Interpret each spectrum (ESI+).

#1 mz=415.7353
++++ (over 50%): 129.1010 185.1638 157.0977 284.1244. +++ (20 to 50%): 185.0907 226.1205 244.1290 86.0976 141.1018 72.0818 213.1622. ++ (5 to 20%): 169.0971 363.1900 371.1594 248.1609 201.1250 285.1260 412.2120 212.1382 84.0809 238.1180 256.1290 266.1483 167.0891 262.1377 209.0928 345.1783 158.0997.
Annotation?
Fragments with one fitting formula: 141.1018 C7H13N2O+, 84.0809 C5H10N+. Observed at 1.8 min.

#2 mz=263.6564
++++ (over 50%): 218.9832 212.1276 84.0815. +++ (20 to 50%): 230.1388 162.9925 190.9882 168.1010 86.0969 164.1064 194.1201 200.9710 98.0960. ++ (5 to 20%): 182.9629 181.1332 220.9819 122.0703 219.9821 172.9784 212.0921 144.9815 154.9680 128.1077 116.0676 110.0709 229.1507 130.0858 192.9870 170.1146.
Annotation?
Unknown. Observed at 0.2 min.

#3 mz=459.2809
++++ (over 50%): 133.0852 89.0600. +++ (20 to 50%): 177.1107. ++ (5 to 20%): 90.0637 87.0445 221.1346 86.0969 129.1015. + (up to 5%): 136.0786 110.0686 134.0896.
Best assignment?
[M+H]+ of C20H42O11, probably decaethylene glycol, OCCOCCOCCOCCOCCOCCOCCOCCOCCOCCO. Likely class: Organooxygen compounds. (p = 0.89). Observed at 3.1 min.
Annotated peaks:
87.0445 C4H7O2+
89.0600 C4H9O2+
133.0852 C6H13O3+
177.1107 C8H17O4+
Candidates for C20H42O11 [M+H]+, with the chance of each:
decaethylene glycol, OCCOCCOCCOCCOCCOCCOCCOCCOCCOCCO (89%)
other (11%)

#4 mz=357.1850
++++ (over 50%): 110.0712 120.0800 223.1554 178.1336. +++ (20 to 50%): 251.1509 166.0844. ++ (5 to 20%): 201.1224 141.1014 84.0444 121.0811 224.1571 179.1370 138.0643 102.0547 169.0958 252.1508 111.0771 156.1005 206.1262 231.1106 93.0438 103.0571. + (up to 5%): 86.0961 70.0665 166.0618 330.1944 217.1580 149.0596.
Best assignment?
Fragments with one fitting formula: 120.0800 C8H10N+, 102.0547 C4H8NO2+, 93.0438 C5H5N2+, 84.0444 C4H6NO+. Observed at 3.1 min.

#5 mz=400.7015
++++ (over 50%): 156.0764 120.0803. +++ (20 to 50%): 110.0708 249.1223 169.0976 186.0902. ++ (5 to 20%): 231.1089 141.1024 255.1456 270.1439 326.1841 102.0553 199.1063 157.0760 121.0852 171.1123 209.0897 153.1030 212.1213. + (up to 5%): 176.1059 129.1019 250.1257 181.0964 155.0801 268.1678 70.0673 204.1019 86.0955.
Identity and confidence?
Fragments with one fitting formula: 157.0760 C10H9N2+, 141.1024 C7H13N2O+, 120.0803 C8H10N+, 110.0708 C5H8N3+, 102.0553 C4H8NO2+. Observed at 2.7 min.

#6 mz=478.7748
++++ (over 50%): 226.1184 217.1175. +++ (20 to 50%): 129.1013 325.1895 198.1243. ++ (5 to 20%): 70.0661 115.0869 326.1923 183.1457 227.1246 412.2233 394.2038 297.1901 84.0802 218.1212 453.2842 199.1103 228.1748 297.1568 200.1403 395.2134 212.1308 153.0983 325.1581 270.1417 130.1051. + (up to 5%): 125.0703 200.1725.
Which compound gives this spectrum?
Fragments with one fitting formula: 115.0869 C5H11N2O+, 84.0802 C5H10N+. Observed at 2.7 min.

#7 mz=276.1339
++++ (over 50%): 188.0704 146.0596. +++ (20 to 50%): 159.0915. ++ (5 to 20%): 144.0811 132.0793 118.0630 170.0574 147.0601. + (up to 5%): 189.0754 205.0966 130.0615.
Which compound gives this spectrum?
[M+H]+ of C14H17N3O3; probably Alanyl-tryptophan, CC(N)C(=O)NC(Cc1c[nH]c2ccccc12)C(=O)O or a near isomer. Likely class: Carboxylic acids and derivatives. (p = 0.71). Observed at 1.7 min.
Annotated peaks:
144.0811 C10H10N+
146.0596 C9H8NO+
159.0915 C10H11N2+
188.0704 C11H10NO2+ (C3H8N2O lost)
205.0966 C11H13N2O2+ (C3H5NO lost)
Candidates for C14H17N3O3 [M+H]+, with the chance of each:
Alanyl-tryptophan, CC(N)C(=O)NC(Cc1c[nH]c2ccccc12)C(=O)O (71%)
other (29%)

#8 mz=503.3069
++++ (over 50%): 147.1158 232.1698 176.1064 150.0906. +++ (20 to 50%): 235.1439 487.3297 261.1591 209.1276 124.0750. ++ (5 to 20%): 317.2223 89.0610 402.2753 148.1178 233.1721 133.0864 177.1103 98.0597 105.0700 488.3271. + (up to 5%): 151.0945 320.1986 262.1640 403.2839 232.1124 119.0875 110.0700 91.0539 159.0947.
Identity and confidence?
Composition C22H47O12+; not identified further. This scan alone may not settle the call. Much of the strong signal is not assigned to this ion. Observed at 3.2 min.

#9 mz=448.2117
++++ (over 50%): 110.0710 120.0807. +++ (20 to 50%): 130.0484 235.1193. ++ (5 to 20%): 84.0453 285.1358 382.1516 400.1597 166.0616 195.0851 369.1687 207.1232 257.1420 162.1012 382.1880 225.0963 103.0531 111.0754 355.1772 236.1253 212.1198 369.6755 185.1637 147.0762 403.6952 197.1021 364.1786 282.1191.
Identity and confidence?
Fragments with one fitting formula: 162.1012 C9H12N3+, 147.0762 C5H11N2O3+, 120.0807 C8H10N+, 103.0531 C8H7+. Observed at 3.3 min.

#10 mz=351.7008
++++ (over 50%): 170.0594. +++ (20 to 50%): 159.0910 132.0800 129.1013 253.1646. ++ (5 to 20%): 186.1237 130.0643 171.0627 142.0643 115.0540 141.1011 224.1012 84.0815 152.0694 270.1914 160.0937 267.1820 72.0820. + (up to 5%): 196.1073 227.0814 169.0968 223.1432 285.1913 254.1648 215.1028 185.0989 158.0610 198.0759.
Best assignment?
Fragments with one fitting formula: 142.0643 C10H8N+, 132.0800 C9H10N+, 130.0643 C9H8N+, 115.0540 C9H7+. Observed at 3.0 min.

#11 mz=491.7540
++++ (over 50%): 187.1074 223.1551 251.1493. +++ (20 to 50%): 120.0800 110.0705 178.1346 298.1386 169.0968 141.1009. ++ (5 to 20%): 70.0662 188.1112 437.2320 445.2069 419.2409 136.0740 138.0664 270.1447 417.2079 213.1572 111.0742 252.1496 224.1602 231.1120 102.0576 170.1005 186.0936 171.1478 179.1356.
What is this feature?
Fragments with one fitting formula: 169.0968 C8H13N2O2+, 120.0800 C8H10N+, 110.0705 C5H8N3+. Observed at 3.2 min.

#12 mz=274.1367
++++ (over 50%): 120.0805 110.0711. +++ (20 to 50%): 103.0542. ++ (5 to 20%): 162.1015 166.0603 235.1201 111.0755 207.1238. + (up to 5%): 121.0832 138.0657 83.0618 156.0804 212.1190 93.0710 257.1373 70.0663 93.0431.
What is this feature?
Ranked ion formulas (unconfirmed): C15H20N3S+, score 0.29. Fragments with one fitting formula: 162.1015 C9H12N3+, 120.0805 C8H10N+, 103.0542 C8H7+. Observed at 3.3 min.

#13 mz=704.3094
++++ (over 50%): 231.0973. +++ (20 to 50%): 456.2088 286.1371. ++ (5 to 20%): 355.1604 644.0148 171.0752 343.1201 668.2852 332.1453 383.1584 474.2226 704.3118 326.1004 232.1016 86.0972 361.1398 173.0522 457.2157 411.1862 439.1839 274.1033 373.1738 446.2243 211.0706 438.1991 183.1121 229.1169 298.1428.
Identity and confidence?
Neutral losses: 2 H2O to 668.2852. Fragments with one fitting formula: 171.0752 C7H11N2O3+. Observed at 2.2 min.

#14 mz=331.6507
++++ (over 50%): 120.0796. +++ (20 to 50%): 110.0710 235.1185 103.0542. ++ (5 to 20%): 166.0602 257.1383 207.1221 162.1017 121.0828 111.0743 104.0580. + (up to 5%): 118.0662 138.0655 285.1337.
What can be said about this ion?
Fragments with one fitting formula: 120.0796 C8H10N+, 103.0542 C8H7+. Observed at 3.2 min.

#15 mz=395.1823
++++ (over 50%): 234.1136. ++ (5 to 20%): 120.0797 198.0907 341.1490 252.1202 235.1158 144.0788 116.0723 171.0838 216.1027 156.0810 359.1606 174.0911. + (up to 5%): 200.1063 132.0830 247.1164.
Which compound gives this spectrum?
Neutral losses: 3 H2O to 341.1490. Fragments with one fitting formula: 156.0810 C11H10N+, 120.0797 C8H10N+. Observed at 2.7 min.

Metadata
Organism: Homo sapiens
MS platform: impact
Run details: clinical group: Crohn's disease; treatment: surgery (ileocolonic resection or colectomy); material: feces
Project: SEED Grants - IBD Fecal
MassIVE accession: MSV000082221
